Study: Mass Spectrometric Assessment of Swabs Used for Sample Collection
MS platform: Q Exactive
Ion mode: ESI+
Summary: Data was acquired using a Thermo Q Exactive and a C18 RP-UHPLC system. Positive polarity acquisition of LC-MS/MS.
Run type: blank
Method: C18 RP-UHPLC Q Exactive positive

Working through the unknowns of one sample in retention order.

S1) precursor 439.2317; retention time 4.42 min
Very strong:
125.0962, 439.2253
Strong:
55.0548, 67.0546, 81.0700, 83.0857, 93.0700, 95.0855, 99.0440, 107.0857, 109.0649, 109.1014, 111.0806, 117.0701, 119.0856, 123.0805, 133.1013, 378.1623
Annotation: Tentative formulas, best first: C23H35O8+ (score 0.76, explains 94%). Assuming C23H35O8+: assigned ions: 133.1013 C10H13+, 125.0962 C8H13O+, 123.0805 C8H11O+, 119.0856 C9H11+, 117.0701 C9H9+, 111.0806 C7H11O+, 109.1014 C8H13+, 109.0649 C7H9O+, 107.0857 C8H11+, 99.0440 C5H7O2+, 95.0855 C7H11+, 93.0700 C7H9+, 83.0857 C6H11+, 81.0700 C6H9+, 67.0546 C5H7+, 55.0548 C4H7+.

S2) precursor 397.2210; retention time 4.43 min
Very strong:
81.0701 [C6H9+], 209.1176 [C12H17O3+ loss of C9H16O4], 397.2219 [C21H33O7+ (precursor)]
Strong:
101.0599 [C5H9O2+], 107.0857 [C8H11+], 109.1014 [C8H13+], 125.0962 [C8H13O+], 149.0961 [C10H13O+], 191.1065 [C12H15O2+]
Medium:
93.0700 [C7H9+], 95.0858 [C7H11+], 99.0443 [C5H7O2+], 121.1012 [C9H13+], 125.0600 [C7H9O2+], 131.0857 [C10H11+], 163.1121 [C11H15O+], 189.1125 [C9H17O4+], 226.1446
Annotation: Ion formula probably C21H33O7+. This ion alone may not settle the call.

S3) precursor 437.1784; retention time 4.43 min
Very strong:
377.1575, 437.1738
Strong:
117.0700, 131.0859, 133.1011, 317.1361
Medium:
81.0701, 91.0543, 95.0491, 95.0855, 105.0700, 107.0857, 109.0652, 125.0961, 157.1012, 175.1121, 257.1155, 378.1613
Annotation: Tentative formulas, best first: C20H30NaO9+ (score 0.18, explains 96%). Losses from the precursor: C2H4O2 to 377.1575. Small ions: 157.1012 C12H13+, 133.1011 C10H13+, 131.0859 C10H11+, 125.0961 C8H13O+, 117.0700 C9H9+, 109.0652 C7H9O+, 107.0857 C8H11+, 105.0700 C8H9+, 95.0855 C7H11+, 95.0491 C6H7O+, 91.0543 C7H7+, 81.0701 C6H9+.

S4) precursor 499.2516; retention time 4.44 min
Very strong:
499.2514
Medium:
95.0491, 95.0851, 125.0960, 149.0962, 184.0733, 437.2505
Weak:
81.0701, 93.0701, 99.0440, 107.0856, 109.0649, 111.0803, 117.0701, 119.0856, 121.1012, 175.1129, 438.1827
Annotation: Small ions: 149.0962 C10H13O+, 125.0960 C8H13O+, 121.1012 C9H13+, 119.0856 C9H11+, 117.0701 C9H9+, 111.0803 C7H11O+, 109.0649 C7H9O+, 107.0856 C8H11+, 99.0440 C5H7O2+, 95.0851 C7H11+, 95.0491 C6H7O+, 93.0701 C7H9+, 81.0701 C6H9+.

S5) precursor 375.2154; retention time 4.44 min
Very strong:
375.2151 [C20H32NaO5+ (precursor)]
Strong:
317.1729 [C17H26NaO4+ loss of C3H6O]
Medium:
71.0496 [C4H7O+], 81.0702 [C6H9+], 93.0701 [C7H9+], 95.0857 [C7H11+], 99.0440 [C5H7O2+], 107.0857 [C8H11+], 119.0858 [C9H11+], 123.0805 [C8H11O+], 125.0963 [C8H13O+], 127.1122 [C8H15O+], 135.0808 [C9H11O+], 163.1119 [C11H15O+], 205.1227 [C13H17O2+ loss of C7H15NaO3], 357.2054
Weak:
83.0858 [C6H11+], 357.2444
Annotation: Ion formula probably C20H32NaO5+.

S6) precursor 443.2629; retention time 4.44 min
Very strong:
59.0497 [C3H7O+]
Strong:
93.0699 [C7H9+], 95.0854 [C7H11+], 107.0858 [C8H11+], 121.1012 [C9H13+], 125.0962 [C8H13O+]
Medium:
55.0548 [C4H7+], 79.0545 [C6H7+], 81.0702 [C6H9+], 95.0493 [C6H7O+], 97.1011 [C7H13+], 99.0442 [C5H7O2+], 109.0650 [C7H9O+], 109.1015 [C8H13+], 119.0857 [C9H11+], 163.1120 [C11H15O+], 245.1384 [C12H21O5+ loss of C11H18O3], 443.2610 [C23H39O8+ (precursor)]
Annotation: Ion formula probably C23H39O8+. This ion alone may not settle the call.

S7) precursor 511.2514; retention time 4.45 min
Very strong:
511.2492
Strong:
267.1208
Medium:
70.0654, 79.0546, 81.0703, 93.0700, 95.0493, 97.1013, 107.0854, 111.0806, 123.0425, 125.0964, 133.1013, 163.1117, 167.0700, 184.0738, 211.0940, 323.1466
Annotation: Small ions: 163.1117 C11H15O+, 133.1013 C10H13+, 125.0964 C8H13O+, 111.0806 C7H11O+, 107.0854 C8H11+, 97.1013 C7H13+, 95.0493 C6H7O+, 93.0700 C7H9+, 81.0703 C6H9+, 79.0546 C6H7+, 70.0654 C4H8N+. Commonly read as 70.0654 (proline immonium), though other structures fit.

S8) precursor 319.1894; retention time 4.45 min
Very strong:
319.1890 [C19H27O4+ (precursor)]
Medium:
81.0701 [C6H9+], 93.0701 [C7H9+], 95.0856 [C7H11+], 107.0856 [C8H11+], 109.0649 [C7H9O+], 119.0857 [C9H11+], 121.1014 [C9H13+ loss of C10H14O4], 123.0804 [C8H11O+ loss of C11H16O3], 125.0964 [C8H13O+ loss of C11H14O3], 133.1012 [C10H13+ loss of C9H14O4], 135.0800 [C9H11O+ loss of C10H16O3], 145.1013 [C11H13+ loss of C8H14O4], 149.0965 [C10H13O+ loss of C9H14O3], 151.1120 [C10H15O+ loss of C9H12O3], 301.1784, 301.2160
Weak:
161.0964 [C11H13O+ loss of C8H14O3]
Annotation: Ion formula probably C19H27O4+. A better scan would help confirm this.

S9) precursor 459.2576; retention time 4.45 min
Very strong:
97.1012 [C7H13+], 125.0963 [C8H13O+], 133.1013 [C10H13+], 151.1119 [C10H15O+]
Strong:
55.0547 [C4H7+], 67.0545 [C5H7+], 81.0700 [C6H9+], 83.0859 [C6H11+], 91.0543 [C7H7+], 107.0856 [C8H11+], 109.1012 [C8H13+], 161.0960 [C11H13O+], 179.1070 [C11H15O2+], 189.1126 [C9H17O4+], 215.1275 [C11H19O4+], 227.1284 [C12H19O4+], 459.2560 [C23H39O9+ (precursor)]
Medium:
119.0856 [C9H11+]
Annotation: Ion formula probably C23H39O9+.

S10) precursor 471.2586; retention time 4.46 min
Very strong:
97.1012 [C7H13+], 107.0855 [C8H11+], 125.0962 [C8H13O+], 163.1118 [C11H15O+], 227.1274 [C12H19O4+]
Strong:
67.0545 [C5H7+], 79.0544 [C6H7+], 81.0701 [C6H9+], 83.0857 [C6H11+], 93.0699 [C7H9+], 102.0912, 111.0442 [C6H7O2+], 111.0804 [C7H11O+], 121.1011 [C9H13+], 135.1171 [C10H15+], 145.1012 [C11H13+], 181.1225 [C11H17O2+], 189.1122 [C9H17O4+]
Annotation: Ion formula probably C24H39O9+.

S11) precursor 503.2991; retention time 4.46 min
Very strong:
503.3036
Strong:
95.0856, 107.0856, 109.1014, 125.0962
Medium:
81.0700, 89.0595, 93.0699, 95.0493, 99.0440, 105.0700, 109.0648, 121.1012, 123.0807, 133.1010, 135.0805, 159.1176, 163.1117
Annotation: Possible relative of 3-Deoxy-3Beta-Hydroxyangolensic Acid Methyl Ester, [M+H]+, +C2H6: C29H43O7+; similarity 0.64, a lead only. Tentative formulas, best first: C29H43O7+ (score 0.78, explains 95%). Assuming C29H43O7+: assigned ions: 163.1117 C11H15O+, 159.1176 C12H15+, 135.0805 C9H11O+, 133.1010 C10H13+, 125.0962 C8H13O+, 123.0807 C8H11O+, 121.1012 C9H13+, 109.1014 C8H13+, 109.0648 C7H9O+, 107.0856 C8H11+, 105.0700 C8H9+, 99.0440 C5H7O2+, 95.0856 C7H11+, 95.0493 C6H7O+, 93.0699 C7H9+, 81.0700 C6H9+.

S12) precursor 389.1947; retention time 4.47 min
Very strong:
389.1922 [C20H30NaO6+ (precursor)]
Strong:
233.1154 [C12H18NaO3+ loss of C8H12O3]
Medium:
81.0699 [C6H9+], 93.0698 [C7H9+], 125.0957 [C8H13O+], 175.0731 [C9H12NaO2+]
Weak:
95.0854 [C7H11+], 99.0441 [C5H7O2+], 105.0694 [C8H9+], 107.0857 [C8H11+], 109.0652 [C7H9O+], 109.1012 [C8H13+], 135.0804 [C9H11O+], 145.1007 [C11H13+], 149.0956 [C10H13O+], 155.1068 [C9H15O2+], 181.0488 [C9H9O4+], 275.1240
Annotation: Ion formula probably C20H30NaO6+. A better scan would help confirm this.

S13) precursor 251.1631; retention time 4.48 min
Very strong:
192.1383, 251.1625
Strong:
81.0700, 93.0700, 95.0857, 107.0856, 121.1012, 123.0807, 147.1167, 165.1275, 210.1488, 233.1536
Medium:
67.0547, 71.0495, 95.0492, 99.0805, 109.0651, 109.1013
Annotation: Losses from the precursor: H2O to 233.1536. Small ions: 165.1275 C11H17O+, 147.1167 C11H15+, 123.0807 C8H11O+, 121.1012 C9H13+, 109.1013 C8H13+, 109.0651 C7H9O+, 107.0856 C8H11+, 99.0805 C6H11O+, 95.0857 C7H11+, 95.0492 C6H7O+, 93.0700 C7H9+, 81.0700 C6H9+, 71.0495 C4H7O+, 67.0547 C5H7+.

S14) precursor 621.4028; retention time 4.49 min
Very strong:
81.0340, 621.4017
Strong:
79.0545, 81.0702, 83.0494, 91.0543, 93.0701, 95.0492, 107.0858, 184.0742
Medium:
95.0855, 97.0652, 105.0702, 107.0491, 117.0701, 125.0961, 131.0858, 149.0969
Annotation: Small ions: 131.0858 C10H11+, 125.0961 C8H13O+, 117.0701 C9H9+, 107.0858 C8H11+, 107.0491 C7H7O+, 105.0702 C8H9+, 97.0652 C6H9O+, 95.0855 C7H11+, 95.0492 C6H7O+, 93.0701 C7H9+, 91.0543 C7H7+, 83.0494 C5H7O+, 81.0702 C6H9+, 81.0340 C5H5O+, 79.0545 C6H7+. Commonly read as 91.0543 (benzyl or tropylium), though other structures fit.

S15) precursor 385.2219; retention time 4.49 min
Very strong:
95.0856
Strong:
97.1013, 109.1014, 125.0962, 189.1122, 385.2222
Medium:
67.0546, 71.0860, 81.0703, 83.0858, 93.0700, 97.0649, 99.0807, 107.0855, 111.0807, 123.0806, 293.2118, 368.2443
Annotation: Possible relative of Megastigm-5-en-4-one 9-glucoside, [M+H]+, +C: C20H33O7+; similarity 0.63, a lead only. Tentative formulas, best first: C20H33O7+ (score 0.86, explains 96%). Assuming C20H33O7+: peaks explained: 293.2118 C18H29O3+, 189.1122 C9H17O4+, 125.0962 C8H13O+, 123.0806 C8H11O+, 111.0807 C7H11O+, 109.1014 C8H13+, 107.0855 C8H11+, 99.0807 C6H11O+, 97.1013 C7H13+, 97.0649 C6H9O+, 95.0856 C7H11+, 93.0700 C7H9+, 83.0858 C6H11+, 81.0703 C6H9+, 71.0860 C5H11+, 67.0546 C5H7+.

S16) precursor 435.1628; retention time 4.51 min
Very strong:
435.1637 [C20H28NaO9+ (precursor)]
Weak:
93.0700 [C7H9+], 107.0490 [C7H7O+], 107.0856 [C8H11+], 109.0649 [C7H9O+], 125.0962 [C8H13O+], 135.1167 [C10H15+], 163.1123 [C11H15O+], 181.0499 [C9H9O4+], 208.0735 [C11H12O4+•], 227.1281 [C12H19O4+], 235.0951 [C11H16NaO4+], 262.1804, 263.1836, 290.2121, 293.1347, 377.2333, 417.2662
Annotation: Ion formula probably C20H28NaO9+. This ion alone may not settle the call.

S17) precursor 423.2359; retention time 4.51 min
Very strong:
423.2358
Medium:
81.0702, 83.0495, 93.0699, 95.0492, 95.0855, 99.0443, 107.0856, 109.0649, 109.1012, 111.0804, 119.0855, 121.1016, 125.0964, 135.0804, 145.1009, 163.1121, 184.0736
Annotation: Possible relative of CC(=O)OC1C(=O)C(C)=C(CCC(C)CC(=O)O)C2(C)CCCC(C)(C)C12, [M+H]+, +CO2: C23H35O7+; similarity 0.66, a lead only. Tentative formulas, best first: C23H35O7+ (score 0.32, explains 100%). Small ions: 163.1121 C11H15O+, 145.1009 C11H13+, 135.0804 C9H11O+, 125.0964 C8H13O+, 121.1016 C9H13+, 119.0855 C9H11+, 111.0804 C7H11O+, 109.1012 C8H13+, 109.0649 C7H9O+, 107.0856 C8H11+, 99.0443 C5H7O2+, 95.0855 C7H11+, 95.0492 C6H7O+, 93.0699 C7H9+, 83.0495 C5H7O+, 81.0702 C6H9+.

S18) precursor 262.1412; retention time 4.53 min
Very strong:
262.1422 [C13H21NNaO3+ (precursor)]
Medium:
81.0700 [C6H9+ loss of C7H12NNaO3], 93.0701 [C7H9+ loss of C6H12NNaO3], 95.0857 [C7H11+ loss of C6H10NNaO3], 105.0699 [C8H9+ loss of C5H12NNaO3], 107.0857 [C8H11+ loss of C5H10NNaO3], 119.0858 [C9H11+ loss of C4H10NNaO3], 121.1013 [C9H13+ loss of C4H8NNaO3], 131.0858 [C10H11+ loss of C3H10NNaO3], 133.1017 [C10H13+ loss of C3H8NNaO3], 135.0806 [C9H11O+ loss of C4H10NNaO2], 145.1013 [C11H13+ loss of C2H8NNaO3], 161.0965 [C11H13O+ loss of C2H8NNaO2], 203.1115
Weak:
121.0652 [C8H9O+ loss of C5H12NNaO2], 123.0805 [C8H11O+ loss of C5H10NNaO2], 147.1168 [C11H15+ loss of C2H6NNaO3], 173.1331 [C13H17+ loss of H4NNaO3]
Annotation: C13H21NNaO3+; most likely C13H21NO3 as [M+Na]+. No structure assigned. This ion alone may not settle the call.

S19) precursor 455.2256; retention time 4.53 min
Very strong:
455.2254 [C21H36NaO9+ (precursor)]
Strong:
211.0943 [C9H16NaO4+], 267.1203 [C12H20NaO5+ loss of C9H16O4]
Medium:
97.1013 [C7H13+], 125.0962 [C8H13O+], 189.1123 [C9H17O4+], 245.1384 [C12H21O5+]
Weak:
55.0546 [C4H7+], 81.0702 [C6H9+], 83.0857 [C6H11+], 107.0857 [C8H11+], 111.0805 [C7H11O+], 119.0857 [C9H11+], 135.0805 [C9H11O+], 147.0805 [C10H11O+], 165.0914 [C10H13O2+], 171.1017 [C9H15O3+], 268.1247
Annotation: Ion formula probably C21H36NaO9+.

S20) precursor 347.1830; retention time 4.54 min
Very strong:
347.1838 [C18H28NaO5+ (precursor)]
Medium:
233.0784 [C11H14NaO4+ loss of C7H14O]
Weak:
71.0859 [C5H11+], 81.0702 [C6H9+], 93.0700 [C7H9+], 95.0493 [C6H7O+], 95.0857 [C7H11+], 99.0443 [C5H7O2+], 99.0807 [C6H11O+], 109.0650 [C7H9O+], 109.1014 [C8H13+], 119.0857 [C9H11+], 121.1011 [C9H13+], 131.0859 [C10H11+], 133.1015 [C10H13+], 149.0966 [C10H13O+ loss of C8H15NaO4], 163.1121 [C11H15O+ loss of C7H13NaO4], 249.1103 [C12H18NaO4+ loss of C6H10O]
Annotation: Ion formula probably C18H28NaO5+.

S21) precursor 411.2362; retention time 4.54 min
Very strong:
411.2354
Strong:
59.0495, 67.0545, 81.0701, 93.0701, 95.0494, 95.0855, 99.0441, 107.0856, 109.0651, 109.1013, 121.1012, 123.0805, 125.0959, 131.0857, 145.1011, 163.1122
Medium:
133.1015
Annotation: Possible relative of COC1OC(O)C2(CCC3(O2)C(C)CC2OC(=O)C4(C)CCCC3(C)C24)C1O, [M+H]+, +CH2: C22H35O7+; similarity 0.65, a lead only. Tentative formulas, best first: C22H35O7+ (score 0.38, explains 96%). Small ions: 163.1122 C11H15O+, 145.1011 C11H13+, 133.1015 C10H13+, 131.0857 C10H11+, 125.0959 C8H13O+, 123.0805 C8H11O+, 121.1012 C9H13+, 109.1013 C8H13+, 109.0651 C7H9O+, 107.0856 C8H11+, 99.0441 C5H7O2+, 95.0855 C7H11+, 95.0494 C6H7O+, 93.0701 C7H9+, 81.0701 C6H9+, 67.0545 C5H7+, 59.0495 C3H7O+.

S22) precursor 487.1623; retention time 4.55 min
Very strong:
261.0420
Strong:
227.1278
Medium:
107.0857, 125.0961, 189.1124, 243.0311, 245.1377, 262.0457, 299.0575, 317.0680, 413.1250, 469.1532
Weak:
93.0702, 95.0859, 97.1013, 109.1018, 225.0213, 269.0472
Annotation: Tentative formulas, best first: C25H28ClN2O6+ (score 0.09, explains 93%). Small ions: 125.0961 C8H13O+, 107.0857 C8H11+.

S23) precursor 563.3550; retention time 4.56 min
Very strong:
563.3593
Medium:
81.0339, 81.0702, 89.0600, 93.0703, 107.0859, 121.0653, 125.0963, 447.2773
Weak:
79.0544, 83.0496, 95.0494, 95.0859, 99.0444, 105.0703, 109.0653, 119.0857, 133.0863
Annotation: Small ions: 133.0863 C6H13O3+, 125.0963 C8H13O+, 121.0653 C8H9O+, 119.0857 C9H11+, 109.0653 C7H9O+, 107.0859 C8H11+, 105.0703 C8H9+, 99.0444 C5H7O2+, 95.0859 C7H11+, 95.0494 C6H7O+, 93.0703 C7H9+, 89.0600 C4H9O2+, 83.0496 C5H7O+, 81.0702 C6H9+, 81.0339 C5H5O+, 79.0544 C6H7+. Commonly read as 133.0863 (polyethylene glycol unit), 89.0600 (polyethylene glycol unit), though other structures fit.

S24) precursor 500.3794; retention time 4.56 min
Very strong:
59.0497 [C3H7O+]
Strong:
117.0911 [C6H13O2+]
Medium:
57.0340 [C3H5O+], 175.1332 [C9H19O3+]
Weak:
81.0702, 93.0701, 99.0808, 109.1016, 115.0755 [C6H11O2+], 233.1751, 447.3503
Annotation: Likely PPG (8), CC(O)COC(C)COC(C)COC(C)COC(C)COC(C)COC(C)COC(C)CO (C24H50O9, [M+NH4]+). Class: Organooxygen compounds.
Possible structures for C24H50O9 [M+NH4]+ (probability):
PPG (8), CC(O)COC(C)COC(C)COC(C)COC(C)COC(C)COC(C)COC(C)CO 72%
CC(O)COC(C)COC(C)COC(C)COCC(C)OCC(C)OCC(C)OCC(C)O 6%
something else 22%

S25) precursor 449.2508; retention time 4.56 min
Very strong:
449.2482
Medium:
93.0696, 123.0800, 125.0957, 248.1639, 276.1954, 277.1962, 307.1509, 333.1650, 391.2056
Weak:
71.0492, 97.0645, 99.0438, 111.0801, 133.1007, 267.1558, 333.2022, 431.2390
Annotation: Small ions: 111.0801 C7H11O+, 99.0438 C5H7O2+, 97.0645 C6H9O+, 93.0696 C7H9+, 71.0492 C4H7O+.
